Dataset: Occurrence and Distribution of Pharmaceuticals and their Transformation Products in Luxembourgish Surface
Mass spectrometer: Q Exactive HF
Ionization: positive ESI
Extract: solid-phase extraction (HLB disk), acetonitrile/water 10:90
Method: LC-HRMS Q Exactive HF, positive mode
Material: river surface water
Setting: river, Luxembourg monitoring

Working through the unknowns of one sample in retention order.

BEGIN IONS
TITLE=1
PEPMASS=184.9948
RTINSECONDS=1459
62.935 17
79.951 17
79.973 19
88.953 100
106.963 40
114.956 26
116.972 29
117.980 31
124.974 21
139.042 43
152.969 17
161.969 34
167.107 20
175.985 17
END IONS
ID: Likely inorganic or metal-containing ion.

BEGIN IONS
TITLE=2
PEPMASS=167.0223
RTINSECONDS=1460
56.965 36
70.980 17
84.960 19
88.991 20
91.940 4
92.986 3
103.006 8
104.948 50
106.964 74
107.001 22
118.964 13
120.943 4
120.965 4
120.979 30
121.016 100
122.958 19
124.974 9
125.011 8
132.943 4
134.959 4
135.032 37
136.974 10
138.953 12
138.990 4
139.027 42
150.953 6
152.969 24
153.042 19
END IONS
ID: Likely inorganic or metal-containing ion.

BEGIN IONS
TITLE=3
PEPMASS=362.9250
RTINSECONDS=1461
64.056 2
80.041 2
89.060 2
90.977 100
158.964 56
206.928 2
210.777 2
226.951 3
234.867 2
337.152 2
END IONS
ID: Likely salt cluster ion: C5H5O10Na6+.

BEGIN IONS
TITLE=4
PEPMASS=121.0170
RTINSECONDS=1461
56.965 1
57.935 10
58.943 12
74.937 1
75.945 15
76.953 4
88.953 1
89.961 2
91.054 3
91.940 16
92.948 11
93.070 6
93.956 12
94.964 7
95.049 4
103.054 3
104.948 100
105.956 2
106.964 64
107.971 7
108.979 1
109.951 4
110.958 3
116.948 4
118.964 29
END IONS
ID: Likely inorganic or metal-containing ion.

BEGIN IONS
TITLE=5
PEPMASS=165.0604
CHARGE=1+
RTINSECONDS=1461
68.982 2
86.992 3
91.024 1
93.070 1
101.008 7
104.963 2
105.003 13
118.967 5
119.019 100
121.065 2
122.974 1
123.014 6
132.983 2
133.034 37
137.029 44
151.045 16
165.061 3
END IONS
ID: Likely magnesium adduct ion: MgC4H13O5+.

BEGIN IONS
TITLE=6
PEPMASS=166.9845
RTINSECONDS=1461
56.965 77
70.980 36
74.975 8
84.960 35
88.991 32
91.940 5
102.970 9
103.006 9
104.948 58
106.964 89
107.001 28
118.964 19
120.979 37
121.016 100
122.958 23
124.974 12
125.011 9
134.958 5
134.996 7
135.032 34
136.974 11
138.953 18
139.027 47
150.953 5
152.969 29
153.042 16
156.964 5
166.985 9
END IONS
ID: Likely inorganic or metal-containing ion.

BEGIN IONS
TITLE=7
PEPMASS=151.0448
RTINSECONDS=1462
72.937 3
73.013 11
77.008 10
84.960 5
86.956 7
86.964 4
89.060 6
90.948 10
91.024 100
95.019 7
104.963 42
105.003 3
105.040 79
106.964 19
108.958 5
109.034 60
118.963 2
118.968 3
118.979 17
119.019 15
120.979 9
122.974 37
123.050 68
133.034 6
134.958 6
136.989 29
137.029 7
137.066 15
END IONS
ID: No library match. No confident formula. Precursor loses CO to 123.050, C2H2O to 109.034, CH2O2 to 105.040, C2H4O2 to 91.024.

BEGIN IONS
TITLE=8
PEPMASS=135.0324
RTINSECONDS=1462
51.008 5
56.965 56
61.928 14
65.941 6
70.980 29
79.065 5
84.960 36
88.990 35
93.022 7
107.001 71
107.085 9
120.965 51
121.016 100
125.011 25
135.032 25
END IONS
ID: Likely calcium adduct ion: CaC3H11O3+.

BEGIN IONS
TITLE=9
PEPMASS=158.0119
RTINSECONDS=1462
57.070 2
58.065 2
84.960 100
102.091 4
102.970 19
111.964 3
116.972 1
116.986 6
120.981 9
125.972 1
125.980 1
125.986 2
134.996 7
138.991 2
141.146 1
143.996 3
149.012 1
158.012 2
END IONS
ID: Likely calcium adduct ion: CaC4H8NO3+.

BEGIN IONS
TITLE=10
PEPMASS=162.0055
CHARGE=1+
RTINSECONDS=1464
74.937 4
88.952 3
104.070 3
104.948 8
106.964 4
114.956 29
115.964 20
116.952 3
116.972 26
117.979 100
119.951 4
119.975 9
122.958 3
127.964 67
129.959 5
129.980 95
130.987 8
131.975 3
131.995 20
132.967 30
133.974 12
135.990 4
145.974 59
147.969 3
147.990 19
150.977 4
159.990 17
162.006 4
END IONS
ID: Likely inorganic or metal-containing ion.

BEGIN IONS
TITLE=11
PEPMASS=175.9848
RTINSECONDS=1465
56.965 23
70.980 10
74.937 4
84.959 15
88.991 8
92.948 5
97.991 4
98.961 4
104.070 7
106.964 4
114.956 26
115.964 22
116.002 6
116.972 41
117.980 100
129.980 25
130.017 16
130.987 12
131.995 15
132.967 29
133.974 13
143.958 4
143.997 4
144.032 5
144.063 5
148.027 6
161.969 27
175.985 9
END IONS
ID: Likely inorganic or metal-containing ion.

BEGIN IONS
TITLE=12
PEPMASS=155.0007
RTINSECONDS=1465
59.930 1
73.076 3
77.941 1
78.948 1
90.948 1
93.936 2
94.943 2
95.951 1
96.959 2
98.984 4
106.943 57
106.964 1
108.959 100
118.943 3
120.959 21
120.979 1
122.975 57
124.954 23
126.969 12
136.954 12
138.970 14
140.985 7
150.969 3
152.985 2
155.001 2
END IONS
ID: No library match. No confident formula. Precursor loses C2H4 to 126.969, CH4O to 122.975, C2H6O to 108.959.

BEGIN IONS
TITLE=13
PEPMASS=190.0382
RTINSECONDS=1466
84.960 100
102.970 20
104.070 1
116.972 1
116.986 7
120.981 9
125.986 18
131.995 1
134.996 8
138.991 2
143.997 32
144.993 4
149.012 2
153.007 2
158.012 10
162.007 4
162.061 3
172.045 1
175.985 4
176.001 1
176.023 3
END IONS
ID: Likely calcium adduct ion: CaC5H12NO4+.

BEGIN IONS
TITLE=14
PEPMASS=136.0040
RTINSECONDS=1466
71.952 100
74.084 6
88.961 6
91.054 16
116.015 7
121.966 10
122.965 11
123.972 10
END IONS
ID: Likely inorganic or metal-containing ion.

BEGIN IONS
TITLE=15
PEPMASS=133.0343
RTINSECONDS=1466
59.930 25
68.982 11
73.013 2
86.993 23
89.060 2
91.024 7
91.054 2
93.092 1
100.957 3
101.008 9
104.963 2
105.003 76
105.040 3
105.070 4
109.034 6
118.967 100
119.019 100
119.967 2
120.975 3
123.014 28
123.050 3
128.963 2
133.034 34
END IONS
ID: Likely magnesium adduct ion: MgC3H9O4+.

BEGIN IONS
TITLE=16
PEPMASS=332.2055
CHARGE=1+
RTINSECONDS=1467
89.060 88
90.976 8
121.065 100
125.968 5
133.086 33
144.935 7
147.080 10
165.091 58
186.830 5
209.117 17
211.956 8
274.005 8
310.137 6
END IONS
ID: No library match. Formula candidates: C16H30NO6+ 0.30. Small ions: 133.086 C6H13O3+, 121.065 C8H9O+, 89.060 C4H9O2+. Commonly read as 133.086 (polyethylene glycol unit), 89.060 (polyethylene glycol unit), though other structures fit.

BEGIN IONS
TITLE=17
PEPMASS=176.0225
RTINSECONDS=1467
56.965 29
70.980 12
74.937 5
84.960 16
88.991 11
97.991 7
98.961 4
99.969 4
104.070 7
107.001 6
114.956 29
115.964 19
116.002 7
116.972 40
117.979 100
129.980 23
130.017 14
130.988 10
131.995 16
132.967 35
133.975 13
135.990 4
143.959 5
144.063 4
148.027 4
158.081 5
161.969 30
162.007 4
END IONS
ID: Likely inorganic or metal-containing ion.

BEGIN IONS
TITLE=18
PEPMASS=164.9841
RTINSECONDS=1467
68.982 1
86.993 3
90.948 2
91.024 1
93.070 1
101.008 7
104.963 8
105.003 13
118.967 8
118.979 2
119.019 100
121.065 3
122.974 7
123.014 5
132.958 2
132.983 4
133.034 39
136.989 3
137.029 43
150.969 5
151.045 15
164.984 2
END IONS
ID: Likely inorganic or metal-containing ion. This scan alone may not settle the call.

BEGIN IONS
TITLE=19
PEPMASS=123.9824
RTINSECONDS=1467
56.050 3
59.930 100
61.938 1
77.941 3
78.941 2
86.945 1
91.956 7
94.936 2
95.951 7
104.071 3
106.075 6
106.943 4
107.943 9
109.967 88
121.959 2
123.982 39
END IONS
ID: Likely inorganic or metal-containing ion.
